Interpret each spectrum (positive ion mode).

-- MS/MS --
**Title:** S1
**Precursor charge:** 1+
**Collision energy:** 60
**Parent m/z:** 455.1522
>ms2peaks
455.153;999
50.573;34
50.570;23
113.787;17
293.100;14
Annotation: Ion formula probably C19H28NaO11+. This scan alone may not settle the call. RT = 4.0 min

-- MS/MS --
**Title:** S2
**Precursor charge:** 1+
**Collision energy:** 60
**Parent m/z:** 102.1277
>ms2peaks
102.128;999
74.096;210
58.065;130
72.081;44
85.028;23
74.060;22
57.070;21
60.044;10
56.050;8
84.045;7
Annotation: Tentatively Triethylamine, CCN(CC)CC (C6H15N, [M+H]+). Class: Organonitrogen compounds. Confidence 0.62. RT = 4.1 min.
Structure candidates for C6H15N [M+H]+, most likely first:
0.62 Triethylamine, CCN(CC)CC
0.38 other
Assigned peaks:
57.070 = C4H9+ loss of C2H7N
58.065 = C3H8N+ loss of C3H8
72.081 = C4H10N+ loss of C2H6
74.096 = C4H12N+ loss of C2H4
102.128 = C6H16N+ precursor

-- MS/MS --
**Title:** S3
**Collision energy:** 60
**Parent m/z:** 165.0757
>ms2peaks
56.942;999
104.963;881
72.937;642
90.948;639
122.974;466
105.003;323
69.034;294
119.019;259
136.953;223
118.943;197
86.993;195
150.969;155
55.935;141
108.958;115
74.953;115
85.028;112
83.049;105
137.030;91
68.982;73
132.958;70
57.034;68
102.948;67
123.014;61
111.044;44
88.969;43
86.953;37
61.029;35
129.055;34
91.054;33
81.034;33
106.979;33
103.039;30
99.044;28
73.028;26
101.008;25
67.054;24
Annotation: Ion C6H13O5+, likely [M+H]+ of C6H12O5; structure open. Some main peaks are unassigned, so the spectrum may be mixed. The spectrum may be mixed. RT = 4.1 min

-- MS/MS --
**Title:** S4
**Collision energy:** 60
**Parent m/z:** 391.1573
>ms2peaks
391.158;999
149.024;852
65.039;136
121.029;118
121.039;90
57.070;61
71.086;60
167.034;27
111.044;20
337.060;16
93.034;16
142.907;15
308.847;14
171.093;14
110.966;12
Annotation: Formula candidates: C15H28NaO10+ 0.56; C21H27O5S+ 0.29. Top candidate: [M+Na]+ of C15H28O10. Under C15H28NaO10+: assigned ions: 149.024 C8H5O3+, 121.029 C7H5O2+, 71.086 C5H11+, 65.039 C5H5+, 57.070 C4H9+. RT = 4.1 min

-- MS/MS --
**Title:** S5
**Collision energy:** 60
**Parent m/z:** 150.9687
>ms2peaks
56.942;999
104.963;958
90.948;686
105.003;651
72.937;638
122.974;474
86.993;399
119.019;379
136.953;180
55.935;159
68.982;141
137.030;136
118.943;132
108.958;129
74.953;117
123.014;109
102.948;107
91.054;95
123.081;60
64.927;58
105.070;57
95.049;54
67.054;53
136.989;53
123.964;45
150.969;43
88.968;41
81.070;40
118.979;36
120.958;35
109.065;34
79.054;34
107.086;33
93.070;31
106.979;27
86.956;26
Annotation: Mass differences fit CO to 122.974, CH2O2 to 104.963, C2H4O2 to 90.948. The spectrum may be mixed. RT = 4.1 min

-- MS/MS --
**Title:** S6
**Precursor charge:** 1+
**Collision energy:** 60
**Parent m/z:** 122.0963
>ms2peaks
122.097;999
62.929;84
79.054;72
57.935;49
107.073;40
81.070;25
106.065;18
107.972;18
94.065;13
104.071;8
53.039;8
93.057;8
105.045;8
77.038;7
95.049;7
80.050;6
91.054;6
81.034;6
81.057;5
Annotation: Ion formula C8H12N+; adduct and structure open. Confidence 1.00. RT = 4.2 min.
Assigned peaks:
53.039 = C4H5+ loss of C4H7N
77.038 = C6H5+ loss of C2H7N
79.054 = C6H7+ loss of C2H5N
80.050 = C5H6N+ loss of C3H6
81.070 = C6H9+ loss of C2H3N
91.054 = C7H7+ loss of CH5N
94.065 = C6H8N+ loss of C2H4
106.065 = C7H8N+ loss of CH4
107.073 = C7H9N+•
122.097 = C8H12N+ precursor

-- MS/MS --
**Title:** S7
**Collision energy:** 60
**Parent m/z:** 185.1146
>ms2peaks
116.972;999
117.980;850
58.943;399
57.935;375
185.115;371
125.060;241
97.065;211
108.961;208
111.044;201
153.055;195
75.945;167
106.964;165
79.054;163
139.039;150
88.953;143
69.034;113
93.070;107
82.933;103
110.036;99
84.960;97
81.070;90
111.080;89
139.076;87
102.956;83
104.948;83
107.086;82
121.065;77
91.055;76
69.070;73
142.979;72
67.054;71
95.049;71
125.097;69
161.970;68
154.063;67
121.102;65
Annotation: By mass alone: 139.076 C8H11O2+, 125.060 C7H9O2+, 111.080 C7H11O+, 111.044 C6H7O2+. The spectrum may be mixed. RT = 4.2 min

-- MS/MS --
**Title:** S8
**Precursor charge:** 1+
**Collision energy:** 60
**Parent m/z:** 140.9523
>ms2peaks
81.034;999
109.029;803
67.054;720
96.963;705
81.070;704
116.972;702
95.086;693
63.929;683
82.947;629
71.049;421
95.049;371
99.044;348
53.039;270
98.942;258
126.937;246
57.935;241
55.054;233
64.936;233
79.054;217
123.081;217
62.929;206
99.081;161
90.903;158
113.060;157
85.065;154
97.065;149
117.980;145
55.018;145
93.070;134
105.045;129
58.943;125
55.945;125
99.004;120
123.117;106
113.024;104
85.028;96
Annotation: Mass differences fit C2H2O to 98.942, CO2 to 96.963. RT = 4.2 min

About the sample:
Sample origin: Cormus domestica
Mass spectrometer: Thermo Q Exactive Orbitrap
Time: T3 (ripening stage 3)
Extract: ethanol:water 4:1
Material: fruit
Method: positive mode, data-dependent top5 MS2
Sample metadata: chromatography: Reversed phase; ACQUITY UPLC BEH C18 (100 x 2.1mm,1.7um)
Project: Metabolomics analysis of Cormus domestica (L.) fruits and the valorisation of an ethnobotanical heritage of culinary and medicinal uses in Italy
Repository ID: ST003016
